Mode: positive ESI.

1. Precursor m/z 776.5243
vs (over 50%): 146.9820 / 597.4873 / 721.4818 [C41H70O8P+ (C3H5N lost)]
s (15 to 50%): 184.0724 / 575.5066 / 593.4554 / 598.4919 / 717.4476 [C41H66O8P+ (C3H9N lost)] / 722.4839 / 774.5467 / 776.5246 [C44H75NO8P+ (precursor)]
m (4 to 15%): 86.0985 / 120.9659 / 164.0087 / 164.9926 / 385.2737 / 386.2794 / 389.3035 [C25H41O3+] / 465.2354 / 571.4772 / 576.5041 / 594.4568 / 633.5308 / 718.4522 / 731.5051 [C43H72O7P+ (CH3NO lost)] / 732.5034
w (up to 4%): 95.0865 / 109.1016 / 185.0770 / 279.2661 / 392.2872 / 489.2334 / 577.5172 / 599.5030 / 611.5391 / 723.4942
Interpretation: Tentative composition C44H75NO8P+. Estimated probability 0.85. Retention time: 9.9 min.

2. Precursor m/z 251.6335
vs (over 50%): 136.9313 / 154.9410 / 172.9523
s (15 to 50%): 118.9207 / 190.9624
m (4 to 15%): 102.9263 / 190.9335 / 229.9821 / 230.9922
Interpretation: Likely inorganic or metal-containing ion. Estimated probability 0.80. Retention time: 6.7 min.

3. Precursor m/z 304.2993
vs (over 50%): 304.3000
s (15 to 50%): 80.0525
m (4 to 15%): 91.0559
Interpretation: Tentative composition C21H38N+. This scan alone may not settle the call. Retention time: 11.1 min.

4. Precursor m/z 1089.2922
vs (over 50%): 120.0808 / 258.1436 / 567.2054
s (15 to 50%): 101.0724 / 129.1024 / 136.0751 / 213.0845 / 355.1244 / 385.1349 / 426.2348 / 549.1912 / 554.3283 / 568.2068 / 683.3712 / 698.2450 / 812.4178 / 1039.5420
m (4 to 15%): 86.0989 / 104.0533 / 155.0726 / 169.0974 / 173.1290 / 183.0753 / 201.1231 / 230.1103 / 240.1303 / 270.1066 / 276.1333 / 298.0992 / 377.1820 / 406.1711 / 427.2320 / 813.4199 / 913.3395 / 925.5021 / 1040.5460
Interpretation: By mass alone: 169.0974 C8H13N2O2+, 129.1024 C6H13N2O+, 120.0808 C8H10N+. No formula scored well. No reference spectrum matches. Retention time: 5.1 min.

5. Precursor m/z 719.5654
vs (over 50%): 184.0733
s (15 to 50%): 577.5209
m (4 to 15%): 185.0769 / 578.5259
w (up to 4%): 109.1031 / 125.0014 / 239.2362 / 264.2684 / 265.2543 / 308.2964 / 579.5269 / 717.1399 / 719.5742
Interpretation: C39H80N2O7P+; most likely C39H79N2O7P as [M+H]+. No structure assigned. Estimated probability 0.87. Retention time: 9.9 min.

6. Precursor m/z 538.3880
vs (over 50%): 397.3688 [C25H49O3+]
s (15 to 50%): 398.3699
m (4 to 15%): 155.0095 / 184.0699 / 331.2163 / 339.3192 / 366.3697 / 367.3744 / 478.3286 [C24H49NO6P+ (C3H8O lost)] / 497.2815 / 498.2876
w (up to 4%): 499.2843
Interpretation: Tentative composition C27H57NO7P+. Class: Glycerophospholipids. This scan alone may not settle the call. Estimated probability 0.74. Retention time: 8.3 min.

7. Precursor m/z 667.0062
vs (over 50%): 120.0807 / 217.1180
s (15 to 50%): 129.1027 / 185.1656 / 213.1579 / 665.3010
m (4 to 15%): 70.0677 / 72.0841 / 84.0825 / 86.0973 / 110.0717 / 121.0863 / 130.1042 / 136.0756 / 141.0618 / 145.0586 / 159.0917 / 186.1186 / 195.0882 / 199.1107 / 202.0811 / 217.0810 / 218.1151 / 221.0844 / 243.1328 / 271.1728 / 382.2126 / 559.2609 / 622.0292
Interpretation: By mass alone: 159.0917 C10H11N2+, 129.1027 C6H13N2O+, 120.0807 C8H10N+, 86.0973 C5H12N+. No formula scored well. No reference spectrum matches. Retention time: 4.1 min.

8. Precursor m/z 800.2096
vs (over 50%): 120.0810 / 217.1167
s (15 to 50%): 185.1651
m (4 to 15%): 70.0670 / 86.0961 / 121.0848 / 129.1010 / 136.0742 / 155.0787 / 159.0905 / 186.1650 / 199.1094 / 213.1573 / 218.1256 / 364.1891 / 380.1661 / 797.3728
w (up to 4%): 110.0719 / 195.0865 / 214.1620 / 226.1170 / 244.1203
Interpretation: By mass alone: 120.0810 C8H10N+, 86.0961 C5H12N+. No formula scored well. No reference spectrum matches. Retention time: 4.1 min.

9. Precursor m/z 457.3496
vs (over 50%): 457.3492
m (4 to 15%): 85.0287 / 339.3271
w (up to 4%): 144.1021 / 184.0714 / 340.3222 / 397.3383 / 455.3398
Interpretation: By mass alone: 144.1021 C7H14NO2+, 85.0287 C4H5O2+. No formula scored well. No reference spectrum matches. Retention time: 8.1 min.

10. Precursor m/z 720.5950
vs (over 50%): 184.0731
s (15 to 50%): 577.5208 [C37H69O4+]
m (4 to 15%): 185.0775 / 578.5237 / 720.5938 [C40H83NO7P+ (precursor)]
w (up to 4%): 85.1040 / 86.0965 / 95.0868 / 124.9998 / 239.2381 / 247.2408 / 265.2600 / 308.2942 / 313.2754 / 385.2726 / 386.2786 / 540.4764 / 577.4468 / 579.5287 / 717.4750 / 717.5536 / 717.8116 / 718.1548 / 718.5589
Interpretation: Probably PC O-32:0, C40H82NO7P, as [M+H]+. Estimated probability 0.82. Retention time: 9.7 min.

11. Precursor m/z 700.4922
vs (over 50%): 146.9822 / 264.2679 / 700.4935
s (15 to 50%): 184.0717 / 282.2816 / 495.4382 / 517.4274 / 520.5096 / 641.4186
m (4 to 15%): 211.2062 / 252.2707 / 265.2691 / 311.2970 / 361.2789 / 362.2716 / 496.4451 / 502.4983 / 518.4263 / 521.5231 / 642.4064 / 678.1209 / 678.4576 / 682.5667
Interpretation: Mass differences fit C3H9N to 641.4186. No formula scored well. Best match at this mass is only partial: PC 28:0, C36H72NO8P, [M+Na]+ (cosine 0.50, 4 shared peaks). Retention time: 9.9 min.

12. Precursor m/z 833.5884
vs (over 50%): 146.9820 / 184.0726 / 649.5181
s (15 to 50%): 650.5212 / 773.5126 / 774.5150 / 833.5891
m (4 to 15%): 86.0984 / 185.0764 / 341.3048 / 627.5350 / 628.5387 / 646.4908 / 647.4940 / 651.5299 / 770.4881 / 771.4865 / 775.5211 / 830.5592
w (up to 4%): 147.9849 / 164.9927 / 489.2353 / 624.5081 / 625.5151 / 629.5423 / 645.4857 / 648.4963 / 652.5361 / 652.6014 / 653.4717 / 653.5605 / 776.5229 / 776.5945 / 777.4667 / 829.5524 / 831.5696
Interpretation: Tentative composition C46H84NNaO8P+. The selected precursor is its M+1 isotope peak. Estimated probability 0.61. Retention time: 8.2 min.

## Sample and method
Organism: Mus musculus
Mass spectrometer: impact
Preparation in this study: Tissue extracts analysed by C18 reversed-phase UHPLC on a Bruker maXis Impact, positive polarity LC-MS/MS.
Sample: method: C18 RP-UHPLC positive maXis Impact; treatment: GBS colonization; material: vagina
